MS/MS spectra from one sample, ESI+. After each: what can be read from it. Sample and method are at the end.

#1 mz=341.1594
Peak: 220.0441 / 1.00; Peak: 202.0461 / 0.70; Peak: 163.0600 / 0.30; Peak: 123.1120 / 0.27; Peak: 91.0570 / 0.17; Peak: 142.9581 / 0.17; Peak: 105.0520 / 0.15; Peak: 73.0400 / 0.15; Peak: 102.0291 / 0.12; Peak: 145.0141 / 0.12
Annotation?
No confident formula. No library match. It comes off at 317 s.

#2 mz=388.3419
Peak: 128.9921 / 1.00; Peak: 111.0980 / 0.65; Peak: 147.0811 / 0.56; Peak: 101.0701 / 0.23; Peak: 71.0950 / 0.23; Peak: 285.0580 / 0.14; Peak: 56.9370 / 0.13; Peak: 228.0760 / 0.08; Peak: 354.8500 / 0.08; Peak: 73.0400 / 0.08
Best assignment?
Ion formula probably C22H46NO4+. A better scan would help confirm this. Much of the strong signal is not assigned to this ion. It comes off at 318 s.

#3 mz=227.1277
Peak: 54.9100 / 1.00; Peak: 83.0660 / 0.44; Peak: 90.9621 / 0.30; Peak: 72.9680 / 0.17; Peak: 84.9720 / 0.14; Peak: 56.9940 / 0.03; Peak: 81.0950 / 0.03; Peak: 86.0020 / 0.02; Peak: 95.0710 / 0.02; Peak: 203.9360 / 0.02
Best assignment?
Ion formula C12H19O4+; adduct and structure open. A better scan would help confirm this. Much of the strong signal is not assigned to this ion. It comes off at 319 s.

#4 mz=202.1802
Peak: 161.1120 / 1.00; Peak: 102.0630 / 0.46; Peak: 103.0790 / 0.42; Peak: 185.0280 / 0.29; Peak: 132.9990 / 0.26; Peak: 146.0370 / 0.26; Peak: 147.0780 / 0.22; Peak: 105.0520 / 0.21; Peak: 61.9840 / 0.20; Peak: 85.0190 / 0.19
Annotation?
Ion formula probably C11H24NO2+. Much of the strong signal is not assigned to this ion. It comes off at 319 s.

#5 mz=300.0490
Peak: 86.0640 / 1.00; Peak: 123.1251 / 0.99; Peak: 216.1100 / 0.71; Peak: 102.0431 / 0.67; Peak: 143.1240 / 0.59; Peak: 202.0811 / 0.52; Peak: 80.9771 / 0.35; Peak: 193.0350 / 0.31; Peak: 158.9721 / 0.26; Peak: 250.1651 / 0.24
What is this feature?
No confident formula. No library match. It comes off at 319 s.

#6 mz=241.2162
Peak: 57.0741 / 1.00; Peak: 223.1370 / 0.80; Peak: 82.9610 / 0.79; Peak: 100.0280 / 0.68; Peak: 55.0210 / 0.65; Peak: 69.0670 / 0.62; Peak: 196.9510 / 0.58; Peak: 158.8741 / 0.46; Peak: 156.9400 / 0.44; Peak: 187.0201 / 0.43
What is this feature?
Ion formula probably C15H29O2+. Much of the strong signal is not assigned to this ion. It comes off at 319 s.

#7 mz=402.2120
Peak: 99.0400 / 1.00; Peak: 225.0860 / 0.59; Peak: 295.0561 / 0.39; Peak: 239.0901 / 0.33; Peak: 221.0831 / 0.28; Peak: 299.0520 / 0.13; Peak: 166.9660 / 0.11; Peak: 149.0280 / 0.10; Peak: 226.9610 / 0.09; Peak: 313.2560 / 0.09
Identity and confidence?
Reads as siloxane background ion. A better scan would help confirm this. It comes off at 320 s.

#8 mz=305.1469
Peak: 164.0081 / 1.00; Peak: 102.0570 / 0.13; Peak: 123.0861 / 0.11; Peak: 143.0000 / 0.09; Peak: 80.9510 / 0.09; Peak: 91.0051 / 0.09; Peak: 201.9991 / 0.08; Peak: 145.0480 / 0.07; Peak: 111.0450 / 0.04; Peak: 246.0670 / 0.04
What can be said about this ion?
Ion formula C14H22N2NaO4+; adduct and structure open. A better scan would help confirm this. It comes off at 320 s.
Annotated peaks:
  164.0081 = C6H5NaO4+•

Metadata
Sample origin: Homo sapiens
Mass spectrometer: Orbitrap Eclipse
Material: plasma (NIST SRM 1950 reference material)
Method: MS/MS in quadrupole linear ion trap
Data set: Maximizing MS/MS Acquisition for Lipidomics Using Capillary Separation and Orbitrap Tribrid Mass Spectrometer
